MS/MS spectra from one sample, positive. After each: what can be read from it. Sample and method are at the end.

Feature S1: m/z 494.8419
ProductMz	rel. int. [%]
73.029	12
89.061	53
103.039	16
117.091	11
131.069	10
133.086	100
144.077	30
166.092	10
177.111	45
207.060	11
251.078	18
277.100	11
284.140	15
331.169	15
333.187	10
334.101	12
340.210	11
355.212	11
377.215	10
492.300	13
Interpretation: By mass alone: 89.061 C4H9O2+, 73.029 C3H5O2+. Often a marker: 89.061 (polyethylene glycol unit); isomers are possible. Formula: undetermined. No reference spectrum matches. Elutes at 7.4 min.

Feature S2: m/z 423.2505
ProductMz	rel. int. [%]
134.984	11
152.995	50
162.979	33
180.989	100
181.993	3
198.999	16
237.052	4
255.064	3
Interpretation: [M+H]+ of C20H39O7P; best candidate, uncertain: dibutyl 2-dibutoxyphosphorylbutanedioate, CCCCOC(=O)CC(C(=O)OCCCC)P(=O)(OCCCC)OCCCC. Estimated probability 0.64. Elutes at 7.5 min.
Structure candidates for C20H39O7P [M+H]+, most likely first: dibutyl 2-dibutoxyphosphorylbutanedioate, CCCCOC(=O)CC(C(=O)OCCCC)P(=O)(OCCCC)OCCCC 64%; other 36%
Peak assignments: 237.052 = C8H14O6P+; 198.999 = C4H8O7P+; 180.989 = C4H6O6P+; 162.979 = C4H4O5P+; 152.995 = C3H6O5P+; 134.984 = C3H4O4P+

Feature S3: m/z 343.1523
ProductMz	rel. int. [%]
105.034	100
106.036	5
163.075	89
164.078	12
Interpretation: [M+H]+ of C20H22O5; best candidate, uncertain: Di(propylene glycol) dibenzoate, CC(COCC(C)OC(=O)c1ccccc1)OC(=O)c1ccccc1. Estimated probability 0.61. Elutes at 7.8 min.
Structure candidates for C20H22O5 [M+H]+, most likely first: Di(propylene glycol) dibenzoate, CC(COCC(C)OC(=O)c1ccccc1)OC(=O)c1ccccc1 61%; 2-(2-benzoyloxypropoxy)propyl benzoate, CC(COC(=O)c1ccccc1)OCC(C)OC(=O)c1ccccc1 11%; 3-(3-benzoyloxypropoxy)propyl benzoate, O=C(OCCCOCCCOC(=O)c1ccccc1)c1ccccc1 10%; 2-(1-benzoyloxypropan-2-yloxy)propyl benzoate, CC(COC(=O)c1ccccc1)OC(C)COC(=O)c1ccccc1 9%; other 9%
Peak assignments: 163.075 = C10H11O2+; 105.034 = C7H5O+

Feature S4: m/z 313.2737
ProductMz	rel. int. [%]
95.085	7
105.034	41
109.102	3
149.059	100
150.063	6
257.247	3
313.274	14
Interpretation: Ion formula C19H37O3+; adduct and structure open. A better scan would help confirm this. Elutes at 7.8 min.

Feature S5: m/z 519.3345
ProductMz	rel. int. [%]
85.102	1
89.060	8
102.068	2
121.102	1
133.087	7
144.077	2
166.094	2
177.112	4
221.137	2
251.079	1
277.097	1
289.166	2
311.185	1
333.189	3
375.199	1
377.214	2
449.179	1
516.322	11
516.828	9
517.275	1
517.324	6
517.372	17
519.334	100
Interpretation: By mass alone: 89.060 C4H9O2+, 85.102 C6H13+. Often a marker: 89.060 (polyethylene glycol unit); isomers are possible. Formula: undetermined. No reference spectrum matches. Elutes at 7.3 min.

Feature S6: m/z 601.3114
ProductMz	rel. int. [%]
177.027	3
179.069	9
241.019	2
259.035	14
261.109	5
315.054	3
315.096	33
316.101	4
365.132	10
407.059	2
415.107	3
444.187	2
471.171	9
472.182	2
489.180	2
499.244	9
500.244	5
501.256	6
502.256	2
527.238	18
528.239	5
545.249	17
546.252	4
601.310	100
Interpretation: Ion C28H51NaO10P+, likely [M+Na]+ of C28H51O10P; structure open. Estimated probability 0.82. Elutes at 8.3 min.
Peak assignments: 601.310 = C28H51NaO10P+ precursor; 545.249 = C24H43NaO10P+ (loss of C4H8); 527.238 = C24H41NaO9P+ (loss of C4H10O); 501.256 = C23H43NaO8P+; 365.132 = C13H27NaO8P+

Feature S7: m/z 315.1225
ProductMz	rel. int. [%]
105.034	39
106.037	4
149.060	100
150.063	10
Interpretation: [M+H]+ of C18H18O5, probably Diethylene glycol dibenzoate, O=C(OCCOCCOC(=O)c1ccccc1)c1ccccc1. A better scan would help confirm this. Estimated probability 0.81. Elutes at 8.2 min.
Structure candidates for C18H18O5 [M+H]+, most likely first: Diethylene glycol dibenzoate, O=C(OCCOCCOC(=O)c1ccccc1)c1ccccc1 81%; other 19%
Peak assignments: 149.060 = C9H9O2+ (piece *CCOC(=O)c1ccccc1); 105.034 = C7H5O+ benzoyl

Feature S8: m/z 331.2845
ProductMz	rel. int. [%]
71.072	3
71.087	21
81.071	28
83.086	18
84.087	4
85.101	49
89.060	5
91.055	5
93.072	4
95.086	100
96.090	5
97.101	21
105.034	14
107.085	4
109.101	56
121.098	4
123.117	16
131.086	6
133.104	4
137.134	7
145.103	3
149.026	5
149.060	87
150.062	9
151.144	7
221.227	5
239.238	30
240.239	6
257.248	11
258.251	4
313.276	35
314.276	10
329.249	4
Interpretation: A weak lead: MG 16:0, C19H38O4, [M+H]+. A better scan would help confirm this. Estimated probability 0.60. Elutes at 8.0 min.
Peak assignments: 313.276 = C19H37O3+ (loss of H2O); 257.248 = C16H33O2+ (loss of C3H6O2); 239.238 = C16H31O+ (loss of C3H8O3); 221.227 = C16H29+; 137.134 = C10H17+; 131.086 = C10H11+; 123.117 = C9H15+; 109.101 = C8H13+; 97.101 = C7H13+; 95.086 = C7H11+; 93.072 = C7H9+; 91.055 = C7H7+; 85.101 = C6H13+; 83.086 = C6H11+; 81.071 = C6H9+; 71.087 = C5H11+

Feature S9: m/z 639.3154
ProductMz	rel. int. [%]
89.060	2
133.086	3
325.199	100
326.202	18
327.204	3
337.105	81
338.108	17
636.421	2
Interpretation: Ranked ion formulas (unconfirmed): C36H47O10+ 0.09. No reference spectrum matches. Elutes at 7.4 min.

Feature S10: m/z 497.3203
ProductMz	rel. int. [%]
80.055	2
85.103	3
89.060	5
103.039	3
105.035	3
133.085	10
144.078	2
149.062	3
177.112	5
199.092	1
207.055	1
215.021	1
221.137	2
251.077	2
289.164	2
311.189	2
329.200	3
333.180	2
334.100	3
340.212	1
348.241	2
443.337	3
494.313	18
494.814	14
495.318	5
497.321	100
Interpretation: By mass alone: 103.039 C4H7O3+, 89.060 C4H9O2+, 85.103 C6H13+. Often a marker: 89.060 (polyethylene glycol unit); isomers are possible. Formula: undetermined. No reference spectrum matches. Elutes at 7.3 min.

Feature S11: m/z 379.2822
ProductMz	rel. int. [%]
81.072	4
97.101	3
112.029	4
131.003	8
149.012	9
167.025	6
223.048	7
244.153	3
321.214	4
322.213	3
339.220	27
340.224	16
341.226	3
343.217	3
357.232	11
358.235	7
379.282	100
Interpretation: Ion formula probably C23H39O4+. A better scan would help confirm this. Elutes at 8.1 min.

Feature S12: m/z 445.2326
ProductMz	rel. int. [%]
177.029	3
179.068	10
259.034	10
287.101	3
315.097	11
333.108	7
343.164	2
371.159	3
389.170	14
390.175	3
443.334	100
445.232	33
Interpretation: Ion formula probably C20H39NaO7P+. Much of the strong signal is not assigned to this ion. Elutes at 7.5 min.

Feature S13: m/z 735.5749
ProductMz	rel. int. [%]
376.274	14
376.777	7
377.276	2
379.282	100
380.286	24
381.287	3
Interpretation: Ion formula probably C42H80NaO8+. A better scan would help confirm this. Estimated probability 0.78. Elutes at 8.1 min.

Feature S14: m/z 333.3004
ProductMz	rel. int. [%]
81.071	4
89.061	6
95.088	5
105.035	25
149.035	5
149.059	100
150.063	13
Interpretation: Ion C19H41O4+, likely [M+H]+ of C19H40O4; structure open. Elutes at 7.6 min.

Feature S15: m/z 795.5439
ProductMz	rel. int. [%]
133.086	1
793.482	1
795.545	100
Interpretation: Ion C39H80NaO14+, likely [M+Na]+ of C39H80O14; structure open. Another ion of the same compound would help confirm this. Estimated probability 0.76. Elutes at 7.3 min.
Peak assignments: 795.545 = C39H80NaO14+ precursor; 133.086 = C6H13O3+

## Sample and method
Organism or sample type: Homo sapiens
Acquired on: maXis
Preparation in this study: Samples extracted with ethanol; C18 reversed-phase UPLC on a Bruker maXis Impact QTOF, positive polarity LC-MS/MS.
Method: C18 RP-UPLC maXis Impact positive mode
Material: feces
Clinical group: healthy late preterm infant
Keywords: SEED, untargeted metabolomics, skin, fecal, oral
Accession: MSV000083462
